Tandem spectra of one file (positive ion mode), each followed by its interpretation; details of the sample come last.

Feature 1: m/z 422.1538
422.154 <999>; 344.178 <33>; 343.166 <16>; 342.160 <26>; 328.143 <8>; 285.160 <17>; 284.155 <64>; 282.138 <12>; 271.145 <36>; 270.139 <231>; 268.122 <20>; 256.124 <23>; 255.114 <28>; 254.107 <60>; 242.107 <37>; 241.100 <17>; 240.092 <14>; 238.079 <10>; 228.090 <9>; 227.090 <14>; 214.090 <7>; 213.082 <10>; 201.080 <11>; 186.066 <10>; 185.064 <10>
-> [M+H]+ of C20H24FN3O4S; a weak lead is CC(C)c1nc(N(C)S(C)(=O)=O)nc(-c2ccc(F)cc2)c1C=CC1OCCO1 or something close to it. Retention 252 s.
Peak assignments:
  185.064 = C6H14FO3S+
  186.066 = C7H9FN3O2+
  201.080 = C12H10FN2+
  238.079 = C11H13FN3S+ (C9H12O4 lost)
  240.092 = C14H11FN3+ (C6H14O4S lost)
  242.107 = C14H13FN3+ (C6H12O4S lost)
  254.107 = C15H13FN3+ (C5H12O4S lost)
  268.122 = C16H15FN3+ (C4H10O4S lost)
  270.139 = C16H17FN3+ (C4H8O4S lost)
  282.138 = C17H17FN3+ (C3H8O4S lost)
  284.155 = C17H19FN3+ (C3H6O4S lost)
  342.160 = C19H21FN3O2+ (CH4O2S lost)
  422.154 = precursor

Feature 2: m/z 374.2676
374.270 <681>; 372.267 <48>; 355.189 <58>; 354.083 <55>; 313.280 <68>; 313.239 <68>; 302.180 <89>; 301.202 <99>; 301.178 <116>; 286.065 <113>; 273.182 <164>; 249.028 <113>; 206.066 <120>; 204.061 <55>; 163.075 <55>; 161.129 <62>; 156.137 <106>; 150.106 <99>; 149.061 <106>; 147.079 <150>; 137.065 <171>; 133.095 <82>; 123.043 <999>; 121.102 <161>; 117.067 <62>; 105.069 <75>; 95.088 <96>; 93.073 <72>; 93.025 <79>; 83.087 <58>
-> By mass alone: 105.069 C8H9+. Tentative formulas, best first: C23H36NO3+ (37% of fragment height). Retention 284 s.

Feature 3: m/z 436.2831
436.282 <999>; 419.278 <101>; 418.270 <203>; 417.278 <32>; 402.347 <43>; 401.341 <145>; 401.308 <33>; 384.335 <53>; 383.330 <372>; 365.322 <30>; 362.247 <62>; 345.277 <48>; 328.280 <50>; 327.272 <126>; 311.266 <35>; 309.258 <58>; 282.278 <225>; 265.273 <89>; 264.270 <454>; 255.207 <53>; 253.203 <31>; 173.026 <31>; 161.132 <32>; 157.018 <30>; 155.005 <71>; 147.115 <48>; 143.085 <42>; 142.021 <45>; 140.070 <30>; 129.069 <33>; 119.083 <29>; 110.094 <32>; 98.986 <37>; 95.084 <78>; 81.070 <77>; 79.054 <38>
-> Best ion formula, uncertain: C21H43NO6P+. Retention 269 s.

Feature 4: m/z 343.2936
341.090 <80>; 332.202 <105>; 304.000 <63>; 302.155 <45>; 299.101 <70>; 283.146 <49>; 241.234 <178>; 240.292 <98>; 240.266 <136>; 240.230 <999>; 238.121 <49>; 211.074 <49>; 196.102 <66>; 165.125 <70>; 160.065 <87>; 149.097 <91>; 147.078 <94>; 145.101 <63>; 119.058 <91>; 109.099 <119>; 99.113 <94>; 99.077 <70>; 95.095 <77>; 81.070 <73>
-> Ion formula C19H39N2O3+; adduct and structure open. Class: Carboxylic acids and derivatives. A better scan would help confirm this. Retention 210 s.
Peak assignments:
  81.070 = C6H9+
  145.101 = C11H13+ (C8H26N2O3 lost)
  240.230 = C15H30NO+ (C4H9NO2 lost)

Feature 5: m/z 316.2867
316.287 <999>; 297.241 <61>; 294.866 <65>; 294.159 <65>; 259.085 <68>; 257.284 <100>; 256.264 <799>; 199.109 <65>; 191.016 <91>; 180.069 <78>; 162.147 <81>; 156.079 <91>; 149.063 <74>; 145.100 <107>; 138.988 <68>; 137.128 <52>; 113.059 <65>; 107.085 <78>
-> Mass differences fit C2H4O2 to 256.264. By mass alone: 113.059 C6H9O2+, 107.085 C8H11+. Retention 244 s.

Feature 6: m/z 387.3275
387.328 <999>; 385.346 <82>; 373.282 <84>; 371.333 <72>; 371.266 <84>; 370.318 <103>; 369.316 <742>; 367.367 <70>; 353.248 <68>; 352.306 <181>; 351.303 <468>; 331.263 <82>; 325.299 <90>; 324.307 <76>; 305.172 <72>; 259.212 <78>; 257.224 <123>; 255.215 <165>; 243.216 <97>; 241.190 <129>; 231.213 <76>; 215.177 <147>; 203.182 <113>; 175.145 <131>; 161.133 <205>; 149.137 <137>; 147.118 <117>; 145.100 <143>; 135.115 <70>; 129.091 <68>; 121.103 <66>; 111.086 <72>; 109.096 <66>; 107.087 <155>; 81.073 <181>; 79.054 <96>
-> Mass differences fit H2O to 369.316, 2 H2O to 351.303, C4H8 to 331.263. By mass alone: 129.091 C7H13O2+, 79.054 C6H7+. Retention 245 s.

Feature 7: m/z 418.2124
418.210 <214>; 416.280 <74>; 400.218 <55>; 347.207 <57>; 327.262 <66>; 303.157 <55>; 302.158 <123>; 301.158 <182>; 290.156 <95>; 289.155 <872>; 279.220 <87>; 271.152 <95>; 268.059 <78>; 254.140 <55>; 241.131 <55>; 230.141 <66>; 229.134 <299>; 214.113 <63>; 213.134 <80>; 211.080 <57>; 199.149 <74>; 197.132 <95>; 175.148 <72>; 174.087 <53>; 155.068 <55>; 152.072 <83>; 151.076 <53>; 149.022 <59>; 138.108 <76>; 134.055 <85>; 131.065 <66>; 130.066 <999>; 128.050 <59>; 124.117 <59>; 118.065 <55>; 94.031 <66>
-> Best ion formula, uncertain: C25H28N3O3+. A better scan would help confirm this. Retention 221 s.

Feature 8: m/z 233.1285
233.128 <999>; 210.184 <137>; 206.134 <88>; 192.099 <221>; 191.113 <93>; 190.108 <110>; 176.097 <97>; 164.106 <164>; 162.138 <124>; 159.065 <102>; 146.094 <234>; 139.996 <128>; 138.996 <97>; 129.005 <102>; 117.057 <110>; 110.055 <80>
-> Best ion formula, uncertain: C13H17N2O2+. Retention 215 s.

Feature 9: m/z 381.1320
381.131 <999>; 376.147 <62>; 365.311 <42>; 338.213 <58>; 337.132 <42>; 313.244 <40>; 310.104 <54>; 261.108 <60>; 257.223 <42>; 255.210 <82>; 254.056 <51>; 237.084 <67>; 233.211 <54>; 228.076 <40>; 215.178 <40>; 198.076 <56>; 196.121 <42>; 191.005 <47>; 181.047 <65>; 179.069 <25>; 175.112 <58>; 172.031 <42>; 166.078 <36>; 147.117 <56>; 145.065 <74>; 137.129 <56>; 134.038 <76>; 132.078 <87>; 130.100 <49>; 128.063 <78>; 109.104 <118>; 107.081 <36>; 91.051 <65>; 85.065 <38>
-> By mass alone: 147.117 C11H15+, 85.065 C5H9O+. Retention 258 s.

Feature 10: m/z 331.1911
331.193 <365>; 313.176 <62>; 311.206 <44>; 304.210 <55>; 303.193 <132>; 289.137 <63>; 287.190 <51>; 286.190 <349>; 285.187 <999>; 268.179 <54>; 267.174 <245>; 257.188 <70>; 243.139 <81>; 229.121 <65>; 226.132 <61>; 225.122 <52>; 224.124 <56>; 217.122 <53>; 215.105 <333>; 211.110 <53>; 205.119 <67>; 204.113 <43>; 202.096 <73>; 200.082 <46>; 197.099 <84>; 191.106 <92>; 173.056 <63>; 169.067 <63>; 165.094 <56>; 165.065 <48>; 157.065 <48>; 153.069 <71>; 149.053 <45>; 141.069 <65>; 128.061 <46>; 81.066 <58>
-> Ion formula C20H27O4+; adduct and structure open. A better scan would help confirm this. Retention 262 s.
Possible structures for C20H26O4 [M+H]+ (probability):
  Carnosol, CC(C)c1cc2c(c(O)c1O)C13CCCC(C)(C)C1CC2OC3=O: 0.24
  CC(C)c1cc(O)c2c(c1O)C1CC3C(C)(C)CCCC23C(=O)O1: 0.05
  other: 0.71
Peak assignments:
  141.069 = C11H9+ (C9H18O4 lost)
  153.069 = C12H9+ (C8H18O4 lost)
  191.106 = C12H15O2+ (C8H12O2 lost)
  211.110 = C15H15O+ (C5H12O3 lost)
  215.105 = C14H15O2+ (C6H12O2 lost)
  217.122 = C14H17O2+ (C6H10O2 lost)
  229.121 = C15H17O2+ (C5H10O2 lost)
  257.188 = C18H25O+ (C2H2O3 lost)
  267.174 = C19H23O+ (CH2O2 + H2O lost)
  303.193 = C19H27O3+ (CO lost)

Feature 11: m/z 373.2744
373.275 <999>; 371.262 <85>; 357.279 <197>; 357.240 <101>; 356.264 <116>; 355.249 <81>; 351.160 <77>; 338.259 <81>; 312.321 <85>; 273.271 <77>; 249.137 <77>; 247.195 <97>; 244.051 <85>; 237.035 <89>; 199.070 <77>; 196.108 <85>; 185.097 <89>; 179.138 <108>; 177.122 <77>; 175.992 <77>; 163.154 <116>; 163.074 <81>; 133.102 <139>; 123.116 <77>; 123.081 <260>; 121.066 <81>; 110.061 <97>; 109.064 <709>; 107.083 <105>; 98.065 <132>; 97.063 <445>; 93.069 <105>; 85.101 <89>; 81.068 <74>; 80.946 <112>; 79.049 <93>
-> Tentative formulas, best first: C24H37O3+ (39% of fragment height). Assuming C24H37O3+: assigned ions: 357.240 C23H33O3+, 163.074 C10H11O2+, 123.116 C9H15+, 123.081 C8H11O+, 109.064 C7H9O+, 97.063 C6H9O+, 93.069 C7H9+, 85.101 C6H13+. Retention 295 s.

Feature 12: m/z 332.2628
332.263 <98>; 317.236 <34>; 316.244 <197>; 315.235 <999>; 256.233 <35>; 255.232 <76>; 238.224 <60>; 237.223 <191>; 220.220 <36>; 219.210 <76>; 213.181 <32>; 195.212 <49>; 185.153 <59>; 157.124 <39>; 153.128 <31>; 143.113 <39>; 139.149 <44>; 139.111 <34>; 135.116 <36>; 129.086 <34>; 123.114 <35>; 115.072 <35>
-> Best ion formula, uncertain: C18H38NO2S+. A better scan would help confirm this. Retention 275 s.
Peak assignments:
  185.153 = C11H21O2+ (C7H17NS lost)
  219.210 = C16H27+ (C2H11NO2S lost)
  255.232 = C16H31O2+ (C2H7NS lost)
  315.235 = C18H35O2S+ (NH3 lost)
  332.263 = precursor

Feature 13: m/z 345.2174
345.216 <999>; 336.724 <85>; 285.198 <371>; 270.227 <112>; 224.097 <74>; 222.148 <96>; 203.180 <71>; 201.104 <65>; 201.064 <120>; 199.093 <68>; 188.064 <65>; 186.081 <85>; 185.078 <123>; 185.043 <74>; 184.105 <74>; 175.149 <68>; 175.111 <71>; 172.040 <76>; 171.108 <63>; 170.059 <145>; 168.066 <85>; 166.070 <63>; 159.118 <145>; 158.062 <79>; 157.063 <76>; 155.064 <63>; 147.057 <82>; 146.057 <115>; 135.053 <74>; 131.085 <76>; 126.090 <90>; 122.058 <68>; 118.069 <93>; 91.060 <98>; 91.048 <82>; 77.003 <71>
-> Best ion formula, uncertain: C20H29N2O3+. A better scan would help confirm this. Retention 219 s.

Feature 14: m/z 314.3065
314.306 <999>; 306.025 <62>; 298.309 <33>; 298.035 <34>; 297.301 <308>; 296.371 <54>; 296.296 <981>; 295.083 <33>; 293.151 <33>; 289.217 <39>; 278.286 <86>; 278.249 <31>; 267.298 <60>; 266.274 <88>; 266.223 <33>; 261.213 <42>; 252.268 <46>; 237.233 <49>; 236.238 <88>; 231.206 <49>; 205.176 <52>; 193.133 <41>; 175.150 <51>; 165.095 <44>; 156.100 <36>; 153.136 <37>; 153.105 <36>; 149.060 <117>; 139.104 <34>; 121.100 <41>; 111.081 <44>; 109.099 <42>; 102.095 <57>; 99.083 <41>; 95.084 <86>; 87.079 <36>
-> Best ion formula, uncertain: C19H40NO2+. Retention 276 s.

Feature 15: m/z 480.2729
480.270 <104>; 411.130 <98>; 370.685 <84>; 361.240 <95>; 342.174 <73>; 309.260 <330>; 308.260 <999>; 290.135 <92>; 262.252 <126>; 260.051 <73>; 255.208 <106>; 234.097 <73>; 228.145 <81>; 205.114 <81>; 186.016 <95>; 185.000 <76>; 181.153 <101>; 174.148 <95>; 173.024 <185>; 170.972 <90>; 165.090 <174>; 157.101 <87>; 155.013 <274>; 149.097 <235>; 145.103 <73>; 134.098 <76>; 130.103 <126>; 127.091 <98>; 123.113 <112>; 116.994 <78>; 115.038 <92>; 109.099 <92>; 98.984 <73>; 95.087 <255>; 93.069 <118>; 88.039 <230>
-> A weak lead: LPS 16:0, C22H44NO9P, [M+H-H2O]+. Retention 261 s.
Peak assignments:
  88.039 = C3H6NO2+
  93.069 = C7H9+
  98.984 = H4O4P+
  115.038 = C5H7O3+
  165.090 = C10H13O2+
  174.148 = C9H20NO2+
  186.016 = C3H9NO6P+
  255.208 = C19H27+
  260.051 = C6H15NO8P+
  262.252 = C18H32N+
  290.135 = C9H25NO7P+ (C13H18O lost)
  480.270 = precursor

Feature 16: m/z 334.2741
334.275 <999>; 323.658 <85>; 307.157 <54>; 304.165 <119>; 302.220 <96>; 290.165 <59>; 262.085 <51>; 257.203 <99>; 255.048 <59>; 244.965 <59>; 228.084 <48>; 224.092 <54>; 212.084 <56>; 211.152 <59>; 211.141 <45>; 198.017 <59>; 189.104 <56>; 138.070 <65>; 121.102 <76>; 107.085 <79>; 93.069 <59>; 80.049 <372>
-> By mass alone: 107.085 C8H11+, 93.069 C7H9+, 80.049 C5H6N+. Retention 214 s.

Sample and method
Species: Homo sapiens
Instrument: maXis
Clinical group: liver cirrhosis
Method: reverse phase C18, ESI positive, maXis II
Extract: methanol-water (1:1)
Material: feces
Dataset: twin study
Repository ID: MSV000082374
